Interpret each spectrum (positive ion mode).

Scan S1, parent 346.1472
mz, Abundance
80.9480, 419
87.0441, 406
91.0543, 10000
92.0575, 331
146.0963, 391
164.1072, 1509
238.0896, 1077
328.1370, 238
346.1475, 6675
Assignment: Tentative formulas, best first: C19H24NO3S+, score 0.88. If right, neutral C19H23NO3S, [M+H]+. Assuming C19H24NO3S+: main product ions: 238.0896 C12H16NO2S+, 164.1072 C10H14NO+, 91.0543 C7H7+, 87.0441 C4H7O2+. RT = 135 s

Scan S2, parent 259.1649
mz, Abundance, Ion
69.0339, 1381, C4H5O+ loss of C8H18N2O3
72.0811, 1505, C4H10N+ loss of C8H13NO4
74.0967, 6763, C4H12N+ loss of C8H11NO4
80.9481, 1620, 
82.9452, 519, 
84.9599, 463, 
91.0545, 2078, C7H7+ loss of C5H16N2O4
111.0805, 4414, C7H11O+ loss of C5H12N2O3
112.0836, 397, 
113.0597, 10000, C6H9O2+ loss of C6H14N2O2
114.0633, 944, 
121.1015, 1072, C9H13+ loss of C3H10N2O4
123.1158, 292, 
136.1122, 448, C9H14N+ loss of C3H9NO4
155.1072, 932, C9H15O2+ loss of C3H8N2O2
177.1280, 525, 
182.1178, 546, C10H16NO2+ loss of C2H7NO2
195.1380, 430, 
196.1419, 385, 
200.1084, 375, 
200.1287, 1495, C10H18NO3+ loss of C2H5NO
205.1227, 429, 
212.0316, 325, 
217.0669, 552, 
223.1333, 3086, 
224.1366, 526, 
241.1436, 1650, 
259.1654, 415, C12H23N2O4+ precursor
Assignment: Ion formula probably C12H23N2O4+. Class: Carboxylic acids and derivatives. RT = 160 s

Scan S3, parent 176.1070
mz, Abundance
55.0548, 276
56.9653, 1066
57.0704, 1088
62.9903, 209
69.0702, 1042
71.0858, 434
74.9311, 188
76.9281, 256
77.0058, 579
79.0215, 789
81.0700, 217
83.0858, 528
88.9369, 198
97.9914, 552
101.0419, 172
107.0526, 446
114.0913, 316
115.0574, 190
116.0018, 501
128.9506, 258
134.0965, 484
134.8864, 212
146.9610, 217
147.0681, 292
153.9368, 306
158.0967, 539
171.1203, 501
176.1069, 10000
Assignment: C11H14NO+; most likely C11H13NO as [M+H]+. No structure assigned. RT = 175 s

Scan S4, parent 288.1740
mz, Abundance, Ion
91.0543, 10000, C7H7+ loss of C14H15N
92.0575, 334, 
101.0710, 724, 
106.0651, 338, 
247.1126, 210, 
270.1485, 234, 
288.1743, 8608, C21H22N+ precursor
Assignment: Ion formula probably C21H22N+. RT = 179 s

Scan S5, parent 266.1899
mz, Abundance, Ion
80.9482, 283, 
87.0444, 291, 
91.0543, 3738, C7H7+ loss of C12H17N
95.0857, 104, 
123.0805, 79, 
207.1355, 123, 
220.8521, 97, 
220.9059, 83, 
221.0999, 109, 
225.1300, 2976, 
226.1349, 217, 
231.1384, 110, 
238.8628, 229, 
242.9076, 102, 
266.1902, 10000, C19H24N+ precursor
Assignment: Ion formula probably C19H24N+. RT = 188 s

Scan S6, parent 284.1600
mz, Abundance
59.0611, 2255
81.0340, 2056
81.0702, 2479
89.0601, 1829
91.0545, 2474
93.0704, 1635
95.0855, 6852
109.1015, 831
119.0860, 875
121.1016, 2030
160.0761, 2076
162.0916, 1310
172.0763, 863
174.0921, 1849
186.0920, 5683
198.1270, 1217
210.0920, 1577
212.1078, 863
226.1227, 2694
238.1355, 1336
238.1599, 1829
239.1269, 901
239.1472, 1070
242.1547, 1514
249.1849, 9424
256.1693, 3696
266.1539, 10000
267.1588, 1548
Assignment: Low-mass fragments fit 121.1016 C9H13+, 119.0860 C9H11+, 109.1015 C8H13+, 95.0855 C7H11+, 93.0704 C7H9+, 91.0545 C7H7+, 89.0601 C4H9O2+, 81.0702 C6H9+, 81.0340 C5H5O+, 59.0611 C2H7N2+. Possible markers: 91.0545 (benzyl or tropylium), 89.0601 (polyethylene glycol unit). RT = 189 s

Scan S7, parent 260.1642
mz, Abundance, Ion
59.0608, 690, 
77.0056, 266, 
81.0700, 313, 
83.0858, 350, 
95.0855, 348, 
109.1012, 359, 
148.0760, 412, C9H10NO+ loss of C7H12O
162.0916, 321, 
162.1276, 320, 
176.1435, 299, 
186.0912, 204, 
186.1276, 268, 
200.1074, 326, 
200.1433, 766, C14H18N+ loss of C2H4O2
204.1384, 2288, C13H18NO+ loss of C3H4O
205.1416, 204, 
214.1595, 254, 
215.1467, 10000, 
216.1503, 476, 
218.1541, 6890, C14H20NO+ loss of C2H2O
219.1572, 513, 
242.1539, 1853, C16H20NO+ loss of H2O
260.1652, 1227, C16H22NO2+ precursor
Assignment: C16H22NO2+; most likely C16H21NO2 as [M+H]+. No structure assigned. RT = 196 s

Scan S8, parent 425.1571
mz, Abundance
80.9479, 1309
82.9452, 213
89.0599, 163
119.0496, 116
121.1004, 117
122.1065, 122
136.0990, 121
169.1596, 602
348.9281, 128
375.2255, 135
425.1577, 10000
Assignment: The ion is C22H26NaO7+. This ion alone may not settle the call. RT = 211 s

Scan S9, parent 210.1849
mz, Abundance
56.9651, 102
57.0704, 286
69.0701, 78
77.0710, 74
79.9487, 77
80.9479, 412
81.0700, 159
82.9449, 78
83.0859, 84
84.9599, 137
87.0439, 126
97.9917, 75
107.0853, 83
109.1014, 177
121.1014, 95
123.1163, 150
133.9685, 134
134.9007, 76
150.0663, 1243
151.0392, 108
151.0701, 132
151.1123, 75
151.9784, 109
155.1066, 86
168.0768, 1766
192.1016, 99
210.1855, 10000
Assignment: The ion is C13H24NO+. RT = 218 s

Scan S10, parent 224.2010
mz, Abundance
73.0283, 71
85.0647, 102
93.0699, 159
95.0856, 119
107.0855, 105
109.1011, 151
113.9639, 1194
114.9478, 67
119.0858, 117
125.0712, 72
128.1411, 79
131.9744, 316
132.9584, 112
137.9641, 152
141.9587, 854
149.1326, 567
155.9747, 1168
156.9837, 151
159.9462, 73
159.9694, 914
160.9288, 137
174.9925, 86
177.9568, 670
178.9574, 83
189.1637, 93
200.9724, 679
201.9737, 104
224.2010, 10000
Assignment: Reads as inorganic or metal-containing ion. RT = 229 s

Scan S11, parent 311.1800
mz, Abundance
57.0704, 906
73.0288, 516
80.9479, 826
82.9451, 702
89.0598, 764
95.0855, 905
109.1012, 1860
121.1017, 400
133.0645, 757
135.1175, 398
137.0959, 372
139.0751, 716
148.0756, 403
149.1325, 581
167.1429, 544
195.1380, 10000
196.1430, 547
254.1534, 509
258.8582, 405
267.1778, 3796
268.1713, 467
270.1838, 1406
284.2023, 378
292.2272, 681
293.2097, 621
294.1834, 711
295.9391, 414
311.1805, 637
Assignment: Low-mass fragments fit 149.1325 C11H17+, 109.1012 C8H13+, 95.0855 C7H11+, 89.0598 C4H9O2+, 73.0288 C3H5O2+, 57.0704 C4H9+. RT = 231 s

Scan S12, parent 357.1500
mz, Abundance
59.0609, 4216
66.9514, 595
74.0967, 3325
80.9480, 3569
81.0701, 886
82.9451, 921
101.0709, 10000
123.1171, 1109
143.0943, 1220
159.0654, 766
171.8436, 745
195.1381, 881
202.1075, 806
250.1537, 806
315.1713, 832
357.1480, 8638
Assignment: Low-mass fragments fit 123.1171 C9H15+, 101.0709 C4H9N2O+, 81.0701 C6H9+, 74.0967 C4H12N+, 59.0609 C2H7N2+. RT = 257 s

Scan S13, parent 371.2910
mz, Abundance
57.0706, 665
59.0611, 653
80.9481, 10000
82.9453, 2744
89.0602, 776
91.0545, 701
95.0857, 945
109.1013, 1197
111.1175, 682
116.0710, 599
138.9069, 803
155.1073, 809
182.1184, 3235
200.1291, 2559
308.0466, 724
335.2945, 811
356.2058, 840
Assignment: The ion is C20H39N2O4+. A better scan would help confirm this. Some main peaks are unassigned, so the spectrum may be mixed. RT = 301 s

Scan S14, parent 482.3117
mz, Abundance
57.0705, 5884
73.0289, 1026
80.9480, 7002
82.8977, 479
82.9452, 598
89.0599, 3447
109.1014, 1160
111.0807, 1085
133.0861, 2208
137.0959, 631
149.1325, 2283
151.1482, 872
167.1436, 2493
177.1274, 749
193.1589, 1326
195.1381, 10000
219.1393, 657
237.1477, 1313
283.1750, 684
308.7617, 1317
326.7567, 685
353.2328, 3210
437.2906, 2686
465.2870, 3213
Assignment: Mass differences fit NH3 to 465.2870, CH3NO to 437.2906. Low-mass fragments fit 167.1436 C11H19O+, 151.1482 C11H19+, 149.1325 C11H17+, 109.1014 C8H13+, 89.0599 C4H9O2+, 73.0289 C3H5O2+, 57.0705 C4H9+. Possible markers: 89.0599 (polyethylene glycol unit). RT = 314 s

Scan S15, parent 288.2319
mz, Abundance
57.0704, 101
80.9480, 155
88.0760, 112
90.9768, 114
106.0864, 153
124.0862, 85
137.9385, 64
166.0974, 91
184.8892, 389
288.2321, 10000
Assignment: Low-mass fragments fit 88.0760 C4H10NO+, 57.0704 C4H9+. RT = 338 s

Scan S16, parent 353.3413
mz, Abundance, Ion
57.0703, 1587, C4H9+
69.0702, 3027, C5H9+
71.0859, 465, C5H11+
80.9480, 10000, 
81.0700, 1876, C6H9+
82.9448, 677, 
83.0856, 1917, C6H11+
90.9768, 2632, 
95.0854, 1637, C7H11+
97.1013, 1743, C7H13+
103.0751, 489, C5H11O2+
109.1011, 2881, C8H13+
111.1172, 1170, C8H15+
121.1011, 508, C9H13+
123.1170, 2178, C9H15+
125.9723, 337, 
137.1326, 616, C10H17+
138.9071, 380, 
151.1481, 665, C11H19+
158.9641, 554, 
196.8645, 432, 
204.1107, 338, 
269.2761, 346, 
350.2101, 387, 
Assignment: C23H45O2+; most likely C23H44O2 as [M+H]+. No structure assigned. A better scan would help confirm this. RT = 344 s

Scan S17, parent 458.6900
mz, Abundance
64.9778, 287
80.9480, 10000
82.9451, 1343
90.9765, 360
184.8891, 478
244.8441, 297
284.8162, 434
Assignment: Reads as inorganic or metal-containing ion. RT = 357 s

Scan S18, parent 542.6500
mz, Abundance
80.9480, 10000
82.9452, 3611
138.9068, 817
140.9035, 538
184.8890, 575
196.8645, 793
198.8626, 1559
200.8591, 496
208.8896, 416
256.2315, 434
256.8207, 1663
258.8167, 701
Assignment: Reads as inorganic or metal-containing ion. RT = 359 s

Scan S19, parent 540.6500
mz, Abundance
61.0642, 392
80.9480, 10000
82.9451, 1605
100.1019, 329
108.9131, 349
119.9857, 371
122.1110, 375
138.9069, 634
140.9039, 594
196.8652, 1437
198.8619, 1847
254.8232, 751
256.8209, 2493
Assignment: Reads as inorganic or metal-containing ion. RT = 360 s

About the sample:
Source given for the study: environmental samples
Instrument: Q Exactive
Preparation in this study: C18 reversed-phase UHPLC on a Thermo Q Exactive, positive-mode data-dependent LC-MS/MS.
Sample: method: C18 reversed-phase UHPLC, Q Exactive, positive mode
Project: EMP 500 Metabolomics
MassIVE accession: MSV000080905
